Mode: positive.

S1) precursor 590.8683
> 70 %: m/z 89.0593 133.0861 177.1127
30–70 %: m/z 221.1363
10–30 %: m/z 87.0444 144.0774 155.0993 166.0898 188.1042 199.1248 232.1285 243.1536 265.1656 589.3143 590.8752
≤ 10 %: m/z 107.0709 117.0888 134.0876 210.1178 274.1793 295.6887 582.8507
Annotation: Small ions: 133.0861 C6H13O3+, 89.0593 C4H9O2+, 87.0444 C4H7O2+. Commonly read as 133.0861 (polyethylene glycol unit), 89.0593 (polyethylene glycol unit), though other structures fit. No confident formula. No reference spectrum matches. It comes off at 3.6 min.

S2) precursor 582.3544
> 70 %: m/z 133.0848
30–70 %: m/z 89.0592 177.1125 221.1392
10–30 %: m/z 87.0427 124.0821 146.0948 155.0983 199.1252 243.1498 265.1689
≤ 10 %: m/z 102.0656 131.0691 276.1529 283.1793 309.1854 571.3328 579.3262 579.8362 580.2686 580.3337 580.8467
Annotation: Small ions: 102.0656 C3H8N3O+, 89.0592 C4H9O2+. Commonly read as 89.0592 (polyethylene glycol unit), though other structures fit. No confident formula. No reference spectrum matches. It comes off at 3.6 min.

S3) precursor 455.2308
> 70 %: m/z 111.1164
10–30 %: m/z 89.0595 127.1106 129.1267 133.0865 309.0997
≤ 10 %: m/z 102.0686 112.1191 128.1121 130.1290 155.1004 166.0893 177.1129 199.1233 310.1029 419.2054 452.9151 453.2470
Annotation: Small ions: 111.1164 C8H15+, 89.0595 C4H9O2+. No confident formula. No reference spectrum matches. It comes off at 3.7 min.

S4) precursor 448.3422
> 70 %: m/z 430.3311 [C27H44NO3+ (loss of H2O)]
30–70 %: m/z 428.3123
10–30 %: m/z 429.3172 431.3339 448.3446 [C27H46NO4+ (precursor)]
≤ 10 %: m/z 109.1007 127.1114 [C8H15O+] 128.0730 161.1352 432.3335
Annotation: Ion formula C27H46NO4+; adduct and structure open. A better scan would help confirm this. Confidence 0.94. It comes off at 3.8 min.

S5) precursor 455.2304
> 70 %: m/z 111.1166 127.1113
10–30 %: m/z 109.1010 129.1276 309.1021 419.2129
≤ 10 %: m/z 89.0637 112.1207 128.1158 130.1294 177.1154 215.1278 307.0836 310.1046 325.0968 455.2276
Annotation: Small ions: 129.1276 C8H17O+, 111.1166 C8H15+, 109.1010 C8H13+. No confident formula. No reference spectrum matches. It comes off at 3.8 min.

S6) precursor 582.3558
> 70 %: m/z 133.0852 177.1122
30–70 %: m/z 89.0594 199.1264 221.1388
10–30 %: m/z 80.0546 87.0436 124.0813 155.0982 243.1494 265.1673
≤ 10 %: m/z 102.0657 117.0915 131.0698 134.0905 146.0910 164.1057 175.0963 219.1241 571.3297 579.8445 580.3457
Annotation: Small ions: 117.0915 C6H13O2+, 102.0657 C3H8N3O+, 89.0594 C4H9O2+, 87.0436 C4H7O2+. Commonly read as 89.0594 (polyethylene glycol unit), though other structures fit. No confident formula. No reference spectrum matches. It comes off at 3.6 min.

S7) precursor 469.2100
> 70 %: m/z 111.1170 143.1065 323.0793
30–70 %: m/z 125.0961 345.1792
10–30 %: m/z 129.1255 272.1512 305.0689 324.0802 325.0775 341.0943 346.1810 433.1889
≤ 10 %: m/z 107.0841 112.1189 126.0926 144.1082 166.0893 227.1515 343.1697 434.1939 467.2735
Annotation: Precursor loses 2 H2O to 433.1889. Small ions: 143.1065 C8H15O2+, 125.0961 C8H13O+, 111.1170 C8H15+. No confident formula. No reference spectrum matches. It comes off at 3.7 min.

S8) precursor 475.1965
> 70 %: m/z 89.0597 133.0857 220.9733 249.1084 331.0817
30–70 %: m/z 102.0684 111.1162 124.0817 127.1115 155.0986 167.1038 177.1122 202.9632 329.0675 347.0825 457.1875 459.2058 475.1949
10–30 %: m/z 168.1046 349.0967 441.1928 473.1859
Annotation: Small ions: 133.0857 C6H13O3+, 127.1115 C8H15O+, 111.1162 C8H15+, 89.0597 C4H9O2+. Commonly read as 133.0857 (polyethylene glycol unit), 89.0597 (polyethylene glycol unit), though other structures fit. Candidate ion formulas, none certain: C20H38NaO7P2+ (score 0.10, explains 77%). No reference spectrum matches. It comes off at 3.8 min.

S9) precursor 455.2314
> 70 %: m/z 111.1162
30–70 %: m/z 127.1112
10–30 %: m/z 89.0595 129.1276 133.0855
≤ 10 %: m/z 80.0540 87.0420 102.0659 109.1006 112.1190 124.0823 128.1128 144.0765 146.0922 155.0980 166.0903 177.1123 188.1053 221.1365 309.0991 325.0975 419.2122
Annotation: Small ions: 133.0855 C6H13O3+, 129.1276 C8H17O+, 111.1162 C8H15+, 89.0595 C4H9O2+. Commonly read as 133.0855 (polyethylene glycol unit), though other structures fit. No confident formula. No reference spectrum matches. It comes off at 3.8 min.

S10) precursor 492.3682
> 70 %: m/z 474.3585 [C29H48NO4+ (loss of H2O)]
10–30 %: m/z 265.1039 475.3596 492.3675 [C29H50NO5+ (precursor)]
≤ 10 %: m/z 128.0709 [C6H10NO2+] 140.1068 165.0900 251.1257 345.0586 346.1536 363.0742 473.1800 474.1874 476.3599
Annotation: Likely formula C29H49NO5 ([M+H]+, ion C29H50NO5+). A better scan would help confirm this. Confidence 0.75. It comes off at 3.7 min.

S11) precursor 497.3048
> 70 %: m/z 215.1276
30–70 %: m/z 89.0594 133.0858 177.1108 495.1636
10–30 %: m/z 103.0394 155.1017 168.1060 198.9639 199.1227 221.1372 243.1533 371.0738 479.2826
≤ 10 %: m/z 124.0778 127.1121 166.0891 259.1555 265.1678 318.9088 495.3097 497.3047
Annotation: Small ions: 133.0858 C6H13O3+, 127.1121 C8H15O+, 103.0394 C4H7O3+, 89.0594 C4H9O2+. Commonly read as 133.0858 (polyethylene glycol unit), 89.0594 (polyethylene glycol unit), though other structures fit. No confident formula. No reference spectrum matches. It comes off at 3.8 min.

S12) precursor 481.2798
> 70 %: m/z 375.2518 [C23H35O4+] 445.2594 [C26H37O6+ (loss of 2 H2O)] 481.2796 [C26H41O8+ (precursor)]
30–70 %: m/z 315.2309 [C21H31O2+] 385.2380 [C24H33O4+ (loss of C2H8O4)] 387.2166 [C23H31O5+ (loss of C3H10O3)]
10–30 %: m/z 233.1524 [C15H21O2+] 303.1591 [C18H23O4+] 309.1828 327.1957 339.2308 [C23H31O2+] 345.2050 [C21H29O4+] 351.1940 [C23H27O3+] 357.2422 [C23H33O3+] 369.2076 376.2572 403.2467 [C24H35O5+ (loss of C2H6O3)] 405.2277 [C23H33O6+ (loss of C3H8O2)] 409.2385 427.2459 [C26H35O5+ (loss of 3 H2O)] 446.2653 463.2693 [C26H39O7+ (loss of H2O)]
Annotation: Likely formula C26H40O8 ([M+H]+, ion C26H41O8+). Confidence 0.79. It comes off at 3.7 min.

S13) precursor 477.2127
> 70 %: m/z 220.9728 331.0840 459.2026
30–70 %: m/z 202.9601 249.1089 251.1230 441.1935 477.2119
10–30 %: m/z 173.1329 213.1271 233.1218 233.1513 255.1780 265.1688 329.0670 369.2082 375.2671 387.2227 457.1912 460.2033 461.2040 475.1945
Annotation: Ion formula probably C26H29N4O5+. It comes off at 3.7 min.

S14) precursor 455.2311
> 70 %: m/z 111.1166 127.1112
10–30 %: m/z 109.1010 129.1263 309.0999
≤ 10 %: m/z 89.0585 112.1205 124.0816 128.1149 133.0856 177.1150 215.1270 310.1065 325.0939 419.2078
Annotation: Small ions: 133.0856 C6H13O3+, 111.1166 C8H15+, 109.1010 C8H13+. No confident formula. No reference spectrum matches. It comes off at 3.8 min.

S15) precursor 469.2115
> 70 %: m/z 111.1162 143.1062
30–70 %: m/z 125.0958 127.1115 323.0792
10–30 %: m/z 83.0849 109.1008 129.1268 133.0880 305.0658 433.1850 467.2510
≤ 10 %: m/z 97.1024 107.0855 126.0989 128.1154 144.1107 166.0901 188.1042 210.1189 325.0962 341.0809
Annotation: Small ions: 143.1062 C8H15O2+, 127.1115 C8H15O+, 125.0958 C8H13O+, 111.1162 C8H15+, 109.1008 C8H13+, 107.0855 C8H11+, 83.0849 C6H11+. No confident formula. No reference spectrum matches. It comes off at 3.8 min.

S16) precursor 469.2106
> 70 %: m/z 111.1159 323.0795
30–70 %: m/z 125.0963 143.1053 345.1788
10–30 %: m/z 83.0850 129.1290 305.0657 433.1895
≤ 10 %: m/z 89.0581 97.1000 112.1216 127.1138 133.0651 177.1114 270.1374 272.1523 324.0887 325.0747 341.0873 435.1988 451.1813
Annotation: Precursor loses 2 H2O to 433.1895. Small ions: 125.0963 C8H13O+, 111.1159 C8H15+, 83.0850 C6H11+. No confident formula. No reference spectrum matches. It comes off at 3.7 min.

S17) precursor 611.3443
> 70 %: m/z 468.2487 [C26H34N3O5+] 611.3408 [C33H47N4O7+ (precursor)]
30–70 %: m/z 89.0591 177.1130 344.1722 [C19H24N2O4+•]
10–30 %: m/z 133.0858 199.1241 221.1388 232.1353 285.1629 [C22H21+] 343.1678 [C24H23O2+] 469.2509 593.3296 [C33H45N4O6+ (loss of H2O)] 608.8463 609.3395
≤ 10 %: m/z 243.1533 309.1836 [C21H25O2+] 345.1745 359.1644 [C24H23O3+] 466.2393 [C22H34N4O7+•] 594.3336 608.3136
Annotation: Likely formula C33H46N4O7 ([M+H]+, ion C33H47N4O7+). Likely class: Tetrapyrroles and derivatives. Confidence 0.90. It comes off at 3.7 min.

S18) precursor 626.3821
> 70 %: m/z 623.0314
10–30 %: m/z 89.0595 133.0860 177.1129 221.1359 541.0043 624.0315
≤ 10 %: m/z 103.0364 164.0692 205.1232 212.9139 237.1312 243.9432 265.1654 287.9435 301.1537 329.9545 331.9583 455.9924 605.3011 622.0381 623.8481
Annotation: Small ions: 133.0860 C6H13O3+, 89.0595 C4H9O2+. Commonly read as 133.0860 (polyethylene glycol unit), 89.0595 (polyethylene glycol unit), though other structures fit. No confident formula. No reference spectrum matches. It comes off at 3.7 min.

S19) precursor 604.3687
> 70 %: m/z 89.0593 [C4H9O2+] 133.0849 [C6H13O3+]
30–70 %: m/z 177.1110 [C8H17O4+] 199.1267 221.1378 [C10H21O5+] 243.1470
10–30 %: m/z 80.0552 87.0420 102.0668 117.0918 131.0697 [C6H11O3+] 155.0987 188.1043 239.1547 265.1650 [C12H25O6+] 397.2448 [C21H35NO6+•] 602.3490
≤ 10 %: m/z 160.0388 [C9H6NO2+] 168.1087 193.0505 582.3638 602.2571
Annotation: Ion formula probably C30H54NO11+. A better scan would help confirm this. Confidence 0.89. It comes off at 3.7 min.

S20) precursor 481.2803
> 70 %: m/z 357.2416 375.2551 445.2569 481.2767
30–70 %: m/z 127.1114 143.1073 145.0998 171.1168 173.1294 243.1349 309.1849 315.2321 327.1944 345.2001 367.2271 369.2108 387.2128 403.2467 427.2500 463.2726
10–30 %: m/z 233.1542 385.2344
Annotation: Ion formula probably C26H41O8+. A better scan would help confirm this. It comes off at 3.7 min.

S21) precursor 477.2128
> 70 %: m/z 220.9701 249.1101 [C12H15N3O3+•] 331.0807 [C18H11N4O3+] 459.2006 [C26H27N4O4+ (loss of H2O)]
30–70 %: m/z 251.1250 [C12H17N3O3+•] 329.0654 349.0914 [C18H13N4O4+] 477.2154 [C26H29N4O5+ (precursor)]
10–30 %: m/z 127.1115 [C8H15O+] 133.0839 151.1072 [C5H15N2O3+] 202.9587 210.1126 [C11H16NO3+] 221.1310 [C17H17+] 250.1143 332.0923 [C20H14NO4+] 347.0762 [C18H11N4O4+] 351.0772 441.1906 [C26H25N4O3+ (loss of 2 H2O)] 459.2802 460.2096 [C26H28N4O4+•] 475.2062
Annotation: Ion formula probably C26H29N4O5+. Confidence 0.62. It comes off at 3.8 min.

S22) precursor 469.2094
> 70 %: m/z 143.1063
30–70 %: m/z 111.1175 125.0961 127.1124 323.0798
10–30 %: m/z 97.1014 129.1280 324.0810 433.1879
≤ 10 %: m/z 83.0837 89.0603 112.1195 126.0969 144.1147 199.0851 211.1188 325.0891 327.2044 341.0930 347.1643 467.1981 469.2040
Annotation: Precursor loses 2 H2O to 433.1879. Small ions: 143.1063 C8H15O2+, 125.0961 C8H13O+, 97.1014 C7H13+. No confident formula. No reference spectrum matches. It comes off at 3.7 min.

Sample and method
Species: Homo sapiens
MS platform: maXis
Study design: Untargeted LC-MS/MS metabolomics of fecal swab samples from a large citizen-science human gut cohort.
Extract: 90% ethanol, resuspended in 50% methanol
Clinical group: unhealthy (not otherwise specified)
Material: feces
Dataset: AmericanGut3K dataset
